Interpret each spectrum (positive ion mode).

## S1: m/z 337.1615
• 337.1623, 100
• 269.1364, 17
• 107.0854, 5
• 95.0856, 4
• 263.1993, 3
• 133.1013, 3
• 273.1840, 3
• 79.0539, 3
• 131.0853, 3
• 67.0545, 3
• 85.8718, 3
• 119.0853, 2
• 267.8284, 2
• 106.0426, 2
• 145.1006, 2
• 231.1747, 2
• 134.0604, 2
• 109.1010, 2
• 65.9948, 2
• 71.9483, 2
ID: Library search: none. Ranked ion formulas (unconfirmed): C14H29N2O3S2+, score 0.18. Fragments with one fitting formula: 133.1013 C10H13+, 131.0853 C10H11+, 119.0853 C9H11+, 109.1010 C8H13+, 107.0854 C8H11+, 95.0856 C7H11+, 79.0539 C6H7+, 67.0545 C5H7+. Retention time: 313 s.

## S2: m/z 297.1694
• 297.1694, 100 <C16H25O5+ (precursor)>
• 223.1333, 59 <C13H19O3+ loss of C3H6O2>
• 107.0492, 21 <C7H7O+>
• 205.1223, 17 <C13H17O2+ loss of C3H8O3>
• 67.0546, 16 <C5H7+>
• 81.0701, 16 <C6H9+>
• 95.0492, 16 <C6H7O+>
• 95.0855, 11 <C7H11+>
• 93.0701, 11 <C7H9+>
• 125.0960, 9 <C8H13O+>
• 81.0336, 6 <C5H5O+>
• 107.0855, 6 <C8H11+>
• 69.0338, 6 <C4H5O+>
• 121.1009, 5 <C9H13+>
• 79.0543, 5 <C6H7+>
• 69.0702, 5 <C5H9+>
• 97.1012, 5 <C7H13+>
• 159.1176, 5 <C12H15+>
• 187.1112, 4 <C13H15O+>
• 91.0541, 4 <C7H7+>
• 189.1123, 4 <C9H17O4+>
• 109.1013, 4 <C8H13+>
• 121.0649, 3 <C8H9O+>
• 145.1004, 3 <C11H13+>
• 109.0649, 3 <C7H9O+>
• 117.0692, 3 <C9H9+>
• 57.0339, 3 <C3H5O+>
• 131.0854, 3 <C10H11+>
ID: The ion is C16H25O5+. A better scan would help confirm this. Retention time: 322 s.

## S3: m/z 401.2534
• 109.1014, 100 <C8H13+>
• 67.0547, 57 <C5H7+>
• 57.0339, 22 <C3H5O+>
• 95.0857, 19 <C7H11+>
• 119.0858, 11 <C9H11+>
• 121.1013, 11 <C9H13+>
• 257.1389, 11 <C13H21O5+>
• 81.0700, 9 <C6H9+>
• 173.1174, 9 <C9H17O3+>
• 83.0858, 9 <C6H11+>
• 241.1440, 8 <C13H21O4+>
• 85.0286, 8 <C4H5O2+>
• 93.0699, 7 <C7H9+>
• 79.0544, 6 <C6H7+>
• 139.1119, 6 <C9H15O+>
• 286.9601, 6
• 129.0549, 6 <C6H9O3+>
• 107.0850, 5 <C8H11+>
• 222.9960, 5
• 326.8089, 5
• 91.0544, 5 <C7H7+>
• 55.0548, 5 <C4H7+>
• 194.2460, 5
• 191.1779, 5
• 346.1441, 5
• 137.0963, 4 <C9H13O+>
• 139.0692, 4
ID: Ion C21H37O7+, likely [M+H]+ of C21H36O7; structure open. Retention time: 324 s.

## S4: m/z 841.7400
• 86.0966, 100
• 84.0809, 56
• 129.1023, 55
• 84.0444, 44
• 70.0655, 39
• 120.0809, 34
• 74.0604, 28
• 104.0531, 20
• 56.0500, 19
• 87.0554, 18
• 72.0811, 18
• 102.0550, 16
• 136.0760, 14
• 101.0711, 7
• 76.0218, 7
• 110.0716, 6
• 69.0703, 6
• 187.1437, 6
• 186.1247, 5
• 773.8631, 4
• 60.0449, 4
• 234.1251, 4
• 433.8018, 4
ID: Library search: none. Formula: undetermined. Fragments with one fitting formula: 136.0760 C8H10NO+, 129.1023 C6H13N2O+, 120.0809 C8H10N+, 110.0716 C5H8N3+, 102.0550 C4H8NO2+, 101.0711 C4H9N2O+, 87.0554 C3H7N2O+, 86.0966 C5H12N+, 84.0809 C5H10N+, 84.0444 C4H6NO+, 74.0604 C3H8NO+, 72.0811 C4H10N+, 70.0655 C4H8N+, 69.0703 C5H9+, 56.0500 C3H6N+. Often a marker: 120.0809 (phenylalanine immonium), 86.0966 (leucine or isoleucine immonium), 84.0809 (lysine or pipecolate immonium); isomers are possible. Retention time: 330 s.

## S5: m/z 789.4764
• 335.1830, 100 <C17H28NaO5+>
• 337.1624, 59 <C16H26NaO6+>
• 377.1942, 35 <C19H30NaO6+>
• 405.2269, 20 <C23H33O6+>
• 280.1647, 19
• 96.0182, 17
• 169.0473, 16 <C6H10NaO4+>
• 406.2329, 15 <C21H35NaO6+•>
• 407.2408, 15 <C21H36NaO6+>
• 335.2226, 5 <C20H31O4+>
• 97.0260, 5 <C3H6NaO2+>
• 537.3400, 5 <C28H50NaO8+>
• 336.1868, 5
• 279.1563, 5 <C14H24NaO4+>
• 86.0964, 4
ID: Ion formula probably C42H70NaO12+. Retention time: 337 s.

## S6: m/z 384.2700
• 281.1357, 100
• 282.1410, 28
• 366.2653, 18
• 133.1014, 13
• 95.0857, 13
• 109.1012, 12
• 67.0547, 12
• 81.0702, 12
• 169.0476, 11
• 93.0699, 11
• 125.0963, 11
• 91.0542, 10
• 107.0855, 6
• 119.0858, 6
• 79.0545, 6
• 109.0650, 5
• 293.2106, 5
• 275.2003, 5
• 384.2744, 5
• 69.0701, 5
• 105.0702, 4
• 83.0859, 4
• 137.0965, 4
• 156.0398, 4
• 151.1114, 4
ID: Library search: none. Formula: undetermined. Fragments with one fitting formula: 133.1014 C10H13+, 125.0963 C8H13O+, 119.0858 C9H11+, 109.1012 C8H13+, 109.0650 C7H9O+, 107.0855 C8H11+, 95.0857 C7H11+, 93.0699 C7H9+, 91.0542 C7H7+, 81.0702 C6H9+, 79.0545 C6H7+, 67.0547 C5H7+. Retention time: 340 s.

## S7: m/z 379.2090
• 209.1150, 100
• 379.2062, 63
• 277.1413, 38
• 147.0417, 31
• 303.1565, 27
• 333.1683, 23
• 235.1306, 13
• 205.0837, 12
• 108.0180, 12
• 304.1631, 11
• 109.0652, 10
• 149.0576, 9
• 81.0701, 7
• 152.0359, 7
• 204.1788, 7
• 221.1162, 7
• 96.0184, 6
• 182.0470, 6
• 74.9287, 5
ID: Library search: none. Ranked ion formulas (unconfirmed): C19H32NaO6+, score 0.20. Mass differences fit C2H6O to 333.1683. Fragments with one fitting formula: 109.0652 C7H9O+, 81.0701 C6H9+. Retention time: 346 s.

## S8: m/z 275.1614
• 275.1618, 100 <C15H24NaO3+ (precursor)>
• 105.0699, 3 <C8H9+>
• 88.0756, 3
• 81.0698, 3 <C6H9+>
• 119.0858, 2 <C9H11+>
• 257.1889, 2
• 91.0542, 2 <C7H7+>
• 147.1172, 2 <C11H15+>
• 131.0853, 2 <C10H11+>
• 95.0856, 2 <C7H11+>
• 133.1015, 2 <C10H13+>
• 106.0869, 2
• 145.1011, 2 <C11H13+>
• 177.1278, 1 <C12H17O+ loss of C3H7NaO2>
• 135.0800, 1 <C9H11O+>
• 57.0703, 1 <C4H9+>
• 159.1173, 1 <C12H15+>
• 107.0491, 1 <C7H7O+>
• 93.0699, 1 <C7H9+>
• 69.0703, 1 <C5H9+>
• 55.0547, 1 <C4H7+>
• 107.0856, 1 <C8H11+>
• 79.0545, 1 <C6H7+>
• 215.1799, 1
• 170.0357, 1
• 247.2024, 1
• 270.0310, 1
• 67.0546, 1 <C5H7+>
ID: Ion formula probably C15H24NaO3+. This ion alone may not settle the call. Retention time: 352 s.

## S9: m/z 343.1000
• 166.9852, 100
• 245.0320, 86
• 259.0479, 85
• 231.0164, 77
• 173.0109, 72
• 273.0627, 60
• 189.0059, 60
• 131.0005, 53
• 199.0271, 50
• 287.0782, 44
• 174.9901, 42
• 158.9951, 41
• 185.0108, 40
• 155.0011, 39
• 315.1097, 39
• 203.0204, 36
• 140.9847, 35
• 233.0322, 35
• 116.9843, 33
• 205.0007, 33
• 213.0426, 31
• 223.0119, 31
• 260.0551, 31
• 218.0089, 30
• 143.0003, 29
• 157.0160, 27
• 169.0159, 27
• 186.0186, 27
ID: Reads as metal adduct ion. Retention time: 355 s.

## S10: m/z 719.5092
• 67.0546, 100 <C5H7+>
• 81.0700, 90 <C6H9+>
• 351.2527, 89 <C21H35O4+>
• 95.0855, 86 <C7H11+>
• 351.1854, 79
• 109.1013, 74 <C8H13+>
• 277.2150, 73
• 93.0700, 66 <C7H9+>
• 107.0857, 59 <C8H11+>
• 79.0544, 57 <C6H7+>
• 97.1013, 56 <C7H13+>
• 125.0962, 55 <C8H13O+>
• 189.1119, 48 <C9H17O4+>
• 69.0702, 45 <C5H9+>
• 99.0805, 45 <C6H11O+>
• 119.0857, 43 <C9H11+>
• 229.1434, 42 <C12H21O4+>
• 71.0860, 40 <C5H11+>
• 227.1273, 38 <C12H19O4+>
• 83.0857, 36 <C6H11+>
• 55.0548, 35 <C4H7+>
• 369.1952, 35
• 121.1013, 35 <C9H13+>
• 147.1168, 34 <C11H15+>
• 105.0700, 34 <C8H9+>
• 179.1432, 33 <C12H19O+>
• 173.1171, 31 <C9H17O3+>
• 135.1169, 31 <C10H15+>
ID: Ion formula probably C42H71O9+. This ion alone may not settle the call. Retention time: 356 s.

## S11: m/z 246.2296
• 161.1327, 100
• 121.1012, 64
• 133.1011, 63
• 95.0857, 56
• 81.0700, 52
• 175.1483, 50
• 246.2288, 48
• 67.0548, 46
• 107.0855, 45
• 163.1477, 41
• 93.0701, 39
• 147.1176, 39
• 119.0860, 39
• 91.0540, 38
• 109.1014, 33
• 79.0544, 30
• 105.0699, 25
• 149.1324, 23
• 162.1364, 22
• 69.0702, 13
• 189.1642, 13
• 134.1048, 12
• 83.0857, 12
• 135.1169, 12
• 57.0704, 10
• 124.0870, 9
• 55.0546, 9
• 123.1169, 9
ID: Ion formula probably C18H29+. The selected precursor is its M+1 isotope peak. Retention time: 375 s.

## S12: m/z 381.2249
• 209.1149, 100 <C10H18NaO3+>
• 251.1254, 20 <C12H20NaO4+>
• 237.1098, 15 <C11H18NaO4+>
• 177.0888, 11 <C9H14NaO2+>
ID: Ion formula probably C19H34NaO6+. Retention time: 377 s.

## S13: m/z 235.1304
• 235.1313, 100 <C12H20NaO3+ (precursor)>
• 95.0856, 38 <C7H11+>
• 67.0546, 36 <C5H7+>
• 121.1015, 30 <C9H13+>
• 217.1951, 17
• 81.0702, 16 <C6H9+>
• 57.0703, 14 <C4H9+>
• 107.0855, 14 <C8H11+>
• 135.1166, 13 <C10H15+>
• 109.1012, 13 <C8H13+>
• 175.1479, 12
• 133.1010, 12 <C10H13+>
• 91.0540, 11 <C7H7+>
• 147.1163, 11 <C11H15+ loss of CH5NaO3>
• 123.1166, 11 <C9H15+>
• 119.0859, 10 <C9H11+>
• 83.0858, 9 <C6H11+>
• 179.1063, 9 <C11H15O2+ loss of CH5NaO>
• 79.9484, 8
• 161.1316, 7
• 69.0703, 7 <C5H9+>
ID: Ion formula probably C12H20NaO3+. This spectrum alone may not be enough to confirm it. Retention time: 397 s.
Ranked candidates for C12H20O3 [M+Na]+: Dihydrojasmonic Acid, CCCCCC1C(=O)CCC1CC(=O)O: 21%; none of these: 79%

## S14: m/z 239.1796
• 239.1799, 100 <C18H23+ (precursor)>
• 69.0702, 54 <C5H9+>
• 81.0701, 53 <C6H9+>
• 95.0855, 40 <C7H11+>
• 136.1206, 38
• 122.1046, 36
• 121.1012, 31 <C9H13+>
• 83.0857, 31 <C6H11+>
• 67.0546, 29 <C5H7+>
• 55.0547, 28 <C4H7+>
• 82.0735, 28
• 96.0890, 27
• 197.1330, 26 <C15H17+ loss of C3H6>
• 183.1173, 26 <C14H15+ loss of C4H8>
• 220.2149, 24
• 84.0891, 23
• 70.0736, 21
• 135.1175, 12 <C10H15+>
• 157.1011, 12 <C12H13+ loss of C6H10>
• 97.1015, 11 <C7H13+>
• 109.1009, 11 <C8H13+>
• 150.1362, 11
• 110.1050, 10
• 107.0857, 10 <C8H11+>
• 57.0703, 10 <C4H9+>
• 171.1164, 10 <C13H15+ loss of C5H8>
• 169.1007, 9 <C13H13+ loss of C5H10>
• 98.1046, 9
ID: Ion formula probably C18H23+. Retention time: 415 s.

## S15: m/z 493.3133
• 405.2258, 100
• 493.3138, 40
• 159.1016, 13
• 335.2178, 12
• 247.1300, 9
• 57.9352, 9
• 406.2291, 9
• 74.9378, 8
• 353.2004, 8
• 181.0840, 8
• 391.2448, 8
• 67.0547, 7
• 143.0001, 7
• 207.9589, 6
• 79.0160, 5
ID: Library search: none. Formula: undetermined. Fragments with one fitting formula: 159.1016 C8H15O3+, 67.0547 C5H7+. Retention time: 434 s.

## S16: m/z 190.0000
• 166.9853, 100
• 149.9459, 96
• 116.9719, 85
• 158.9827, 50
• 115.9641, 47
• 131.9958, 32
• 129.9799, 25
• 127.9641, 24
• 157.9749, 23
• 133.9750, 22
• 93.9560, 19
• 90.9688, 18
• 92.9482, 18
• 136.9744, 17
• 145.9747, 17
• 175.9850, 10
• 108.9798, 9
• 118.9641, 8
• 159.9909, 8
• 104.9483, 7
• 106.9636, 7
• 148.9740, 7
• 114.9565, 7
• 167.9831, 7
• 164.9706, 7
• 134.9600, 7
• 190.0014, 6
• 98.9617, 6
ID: Reads as inorganic or metal-containing ion. Retention time: 449 s.

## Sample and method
Source: Mus musculus
Mass spectrometer: Q Exactive
Extract: methanol-water (1:1)
Method: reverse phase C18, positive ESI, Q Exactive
Material: gallbladder
Study: ABX 3D Mouse Plates 1-16
Tags: 3DMouse
